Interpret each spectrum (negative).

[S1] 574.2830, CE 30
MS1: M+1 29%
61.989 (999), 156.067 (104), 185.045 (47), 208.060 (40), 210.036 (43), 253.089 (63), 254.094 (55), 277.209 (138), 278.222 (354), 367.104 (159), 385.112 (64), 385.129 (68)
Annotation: Ranked ion formulas (unconfirmed): C27H45NO10P-, score 0.19. tR 90 s.

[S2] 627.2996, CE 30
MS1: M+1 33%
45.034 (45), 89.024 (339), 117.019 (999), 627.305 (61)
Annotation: Fragments with one fitting formula: 89.024 C3H5O3-. Ranked ion formulas (unconfirmed): C31H47O13-, score 0.45. tR 90 s.

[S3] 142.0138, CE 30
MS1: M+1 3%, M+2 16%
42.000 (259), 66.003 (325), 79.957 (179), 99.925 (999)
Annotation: Tentative composition C5H4NO4-. This scan alone may not settle the call. Much of the strong signal is not assigned to this ion. tR 90 s.

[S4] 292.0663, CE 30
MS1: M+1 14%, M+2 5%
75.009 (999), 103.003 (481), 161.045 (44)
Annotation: Ranked ion formulas (unconfirmed): C10H14NO9-, score 0.84. If right, neutral C10H15NO9, [M-H]-. Assuming C10H14NO9-: main product ions: 161.045 C6H9O5-, 103.003 C3H3O4-, 75.009 C2H3O3-. tR 90 s.

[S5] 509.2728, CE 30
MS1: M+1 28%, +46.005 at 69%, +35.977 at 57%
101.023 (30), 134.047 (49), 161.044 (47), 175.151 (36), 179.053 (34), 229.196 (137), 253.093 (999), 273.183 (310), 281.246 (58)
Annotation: Probably MGMG 18:5, C27H42O9, as [M-H]-. tR 91 s.
Peak assignments: 281.246: C18H33O2-; 273.183: C18H25O2-; 253.093: C9H17O8-; 229.196: C17H25-; 161.044: C6H9O5-

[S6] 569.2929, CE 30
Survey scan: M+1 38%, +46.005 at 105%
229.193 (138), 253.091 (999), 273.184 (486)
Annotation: Tentatively the lipid MGMG 18:5 (C27H42O9, [M+CH3COO]-). tR 91 s.
Peak assignments: 273.184: C18H25O2-; 253.091: C9H17O8-

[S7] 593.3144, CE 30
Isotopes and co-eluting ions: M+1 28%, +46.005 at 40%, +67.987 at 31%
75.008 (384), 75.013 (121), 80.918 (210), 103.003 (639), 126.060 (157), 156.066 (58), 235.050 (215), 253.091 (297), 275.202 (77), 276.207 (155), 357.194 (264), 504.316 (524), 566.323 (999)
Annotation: Fragments with one fitting formula: 103.003 C3H3O4-, 75.008 C2H3O3-. tR 91 s.

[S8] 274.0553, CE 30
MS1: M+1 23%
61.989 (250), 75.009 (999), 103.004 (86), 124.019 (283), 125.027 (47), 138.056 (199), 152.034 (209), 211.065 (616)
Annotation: Fragments with one fitting formula: 75.009 C2H3O3-. Ranked ion formulas (unconfirmed): C14H12NO3S-, score 0.18. tR 91 s.

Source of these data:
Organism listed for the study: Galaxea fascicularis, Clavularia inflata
Mass spectrometer: ABI Sciex 6600 TripleTOF
Preparation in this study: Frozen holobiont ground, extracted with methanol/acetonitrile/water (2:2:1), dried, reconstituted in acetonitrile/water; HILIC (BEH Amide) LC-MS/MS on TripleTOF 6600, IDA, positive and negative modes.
Material: whole coral holobiont
Treatment: control (27 °C)
Time: 72 h
Method: HILIC, negative mode
Dataset: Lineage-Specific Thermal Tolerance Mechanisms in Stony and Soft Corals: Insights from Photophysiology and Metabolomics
